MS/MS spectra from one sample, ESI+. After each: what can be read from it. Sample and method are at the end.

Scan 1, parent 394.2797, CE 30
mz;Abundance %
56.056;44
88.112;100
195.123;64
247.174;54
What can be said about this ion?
Ion formula probably C19H40NO7+. Another ion of the same compound would help confirm this. The spectrum may be mixed. Eluted at 1099 s.

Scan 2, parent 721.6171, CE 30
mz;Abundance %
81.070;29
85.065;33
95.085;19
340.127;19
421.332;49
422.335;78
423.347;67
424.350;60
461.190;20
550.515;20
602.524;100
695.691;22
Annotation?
Ion formula probably C44H82NO6+. The selected precursor is its M+1 isotope peak. Eluted at 1103 s.

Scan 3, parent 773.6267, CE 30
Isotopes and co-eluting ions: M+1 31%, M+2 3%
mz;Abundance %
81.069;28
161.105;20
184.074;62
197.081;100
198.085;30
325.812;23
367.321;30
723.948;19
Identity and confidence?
Tentatively the lipid PC O-36:2 (C44H86NO7P, [M+H]+). The selected precursor is its M+1 isotope peak. (p = 0.63). Eluted at 1089 s.

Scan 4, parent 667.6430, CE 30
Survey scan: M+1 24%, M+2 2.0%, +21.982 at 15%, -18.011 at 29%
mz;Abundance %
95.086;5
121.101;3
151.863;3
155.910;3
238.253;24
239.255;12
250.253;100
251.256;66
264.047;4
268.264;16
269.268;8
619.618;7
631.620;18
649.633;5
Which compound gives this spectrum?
Likely the lipid Cer 42:1;O3 (C42H83NO4, [M+H]+). The selected precursor is its M+1 isotope peak. (p = 0.80). Eluted at 1113 s.

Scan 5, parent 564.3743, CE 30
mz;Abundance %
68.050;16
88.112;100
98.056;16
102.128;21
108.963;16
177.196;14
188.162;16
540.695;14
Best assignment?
Fragments with one fitting formula: 102.128 C6H16N+, 88.112 C5H14N+, 68.050 C4H6N+. No confident formula. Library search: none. The spectrum may be mixed. Eluted at 1096 s.

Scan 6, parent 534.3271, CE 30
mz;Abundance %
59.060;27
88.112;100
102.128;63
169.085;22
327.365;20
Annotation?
Fragments with one fitting formula: 102.128 C6H16N+, 88.112 C5H14N+, 59.060 C2H7N2+. No confident formula. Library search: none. The spectrum may be mixed. Eluted at 1097 s.

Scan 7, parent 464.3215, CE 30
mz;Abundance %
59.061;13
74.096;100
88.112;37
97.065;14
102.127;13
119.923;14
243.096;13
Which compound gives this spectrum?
Fragments with one fitting formula: 102.127 C6H16N+, 88.112 C5H14N+, 74.096 C4H12N+, 59.061 C2H7N2+. Ranked ion formulas (unconfirmed): C23H46NO8+ (57% of fragment height). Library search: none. The spectrum may be mixed. Eluted at 1122 s.

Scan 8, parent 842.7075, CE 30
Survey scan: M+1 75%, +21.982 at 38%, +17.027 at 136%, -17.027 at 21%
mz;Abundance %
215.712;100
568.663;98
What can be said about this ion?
Ion formula probably C49H96NO9+. This scan alone may not settle the call. Much of the strong signal is not assigned to this ion. Eluted at 1108 s.

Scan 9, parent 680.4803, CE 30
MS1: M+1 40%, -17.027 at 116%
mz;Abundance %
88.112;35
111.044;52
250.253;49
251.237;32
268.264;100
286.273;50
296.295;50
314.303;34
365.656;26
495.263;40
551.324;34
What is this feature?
The ion is C42H67NO4P+. Another ion of the same compound would help confirm this. Eluted at 1128 s.

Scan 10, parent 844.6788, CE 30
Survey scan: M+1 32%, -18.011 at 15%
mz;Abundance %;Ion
126.674;3;
162.715;3;
184.073;100;C5H15NO4P+
271.185;3;
458.618;3;
695.368;3;
Which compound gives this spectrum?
Likely formula C48H94NO8P ([M+H]+, ion C48H95NO8P+). Class: Glycerophospholipids. (p = 0.89). Eluted at 1084 s.

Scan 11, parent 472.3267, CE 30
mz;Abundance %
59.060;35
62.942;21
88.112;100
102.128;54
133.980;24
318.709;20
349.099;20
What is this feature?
Fragments with one fitting formula: 102.128 C6H16N+, 88.112 C5H14N+, 59.060 C2H7N2+. No confident formula. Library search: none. The spectrum may be mixed. Eluted at 1098 s.

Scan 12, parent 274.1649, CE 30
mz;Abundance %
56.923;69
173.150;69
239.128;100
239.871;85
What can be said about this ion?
Ion formula probably C13H24NO5+. This scan alone may not settle the call. The spectrum may be mixed. Eluted at 1142 s.

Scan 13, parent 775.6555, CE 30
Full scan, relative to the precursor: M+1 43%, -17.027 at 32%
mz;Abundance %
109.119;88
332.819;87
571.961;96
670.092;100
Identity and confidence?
Ion formula probably C47H87N2O6+. Another ion of the same compound would help confirm this. Much of the strong signal is not assigned to this ion. Eluted at 1131 s.

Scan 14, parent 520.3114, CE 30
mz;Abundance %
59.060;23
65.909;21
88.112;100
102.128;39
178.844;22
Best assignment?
Fragments with one fitting formula: 102.128 C6H16N+, 88.112 C5H14N+, 59.060 C2H7N2+. No confident formula. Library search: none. The spectrum may be mixed. Eluted at 1136 s.

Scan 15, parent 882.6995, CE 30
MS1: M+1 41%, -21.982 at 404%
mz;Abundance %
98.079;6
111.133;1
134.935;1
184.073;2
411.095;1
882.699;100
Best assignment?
The ion is C49H97NNaO10+. Another ion of the same compound would help confirm this. Eluted at 1081 s.

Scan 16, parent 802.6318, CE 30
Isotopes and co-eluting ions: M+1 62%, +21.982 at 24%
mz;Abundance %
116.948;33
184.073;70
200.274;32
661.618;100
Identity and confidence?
Ion formula probably C45H89NO8P+. Eluted at 1108 s.

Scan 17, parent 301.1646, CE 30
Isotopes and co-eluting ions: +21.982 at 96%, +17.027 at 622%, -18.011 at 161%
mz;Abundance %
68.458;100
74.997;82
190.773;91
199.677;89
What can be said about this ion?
Ion formula probably C15H25O6+. Another ion of the same compound would help confirm this. Much of the strong signal is not assigned to this ion. Eluted at 1130 s.

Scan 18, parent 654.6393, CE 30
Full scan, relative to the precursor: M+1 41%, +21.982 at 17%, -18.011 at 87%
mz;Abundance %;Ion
77.075;7;
82.923;5;
88.112;5;C5H14N+
95.085;5;C7H11+
177.199;6;
211.267;7;
252.269;21;
270.279;34;C17H36NO+
618.622;14;
636.629;100;C41H82NO3+ (H2O lost)
637.632;19;
Annotation?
Ion formula probably C41H84NO4+. This scan alone may not settle the call. (p = 0.87). Eluted at 1122 s.

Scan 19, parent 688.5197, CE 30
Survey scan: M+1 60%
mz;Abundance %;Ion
89.059;73;C4H9O2+
100.946;24;
133.086;100;C6H13O3+
446.858;25;
462.401;26;
Which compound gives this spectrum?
Likely formula C34H70O12 ([M+NH4]+, ion C34H74NO12+). (p = 0.72). Eluted at 1110 s.
Possible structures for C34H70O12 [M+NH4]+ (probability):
18% CCCCCCCCCCCCOCCOCCOCCOCCOCCOCCOCCOCCOCCOCCOCCO
4% CCCCCCCOCCOCCOCCOCCOCCOCCOCCOCCOCCOCCOCCOCCCCC
4% CCCCCCOCCOCCOCCOCCOCCOCCOCCOCCOCCOCCOCCOCCCCCC
74% not listed

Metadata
Species: Caenorhabditis elegans
Acquired on: Thermo Orbitrap ID-X Tribrid
Study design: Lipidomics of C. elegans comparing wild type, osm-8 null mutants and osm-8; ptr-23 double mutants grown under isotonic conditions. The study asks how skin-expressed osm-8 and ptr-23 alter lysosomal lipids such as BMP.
Medium: NGM plates with OP50, 51 mM NaCl
Genotype: osm-8(dr170) mutant
Method: positive mode lipidomics, C18
Material: whole worms (day 1 adults)
Time: day 1 adult
Title: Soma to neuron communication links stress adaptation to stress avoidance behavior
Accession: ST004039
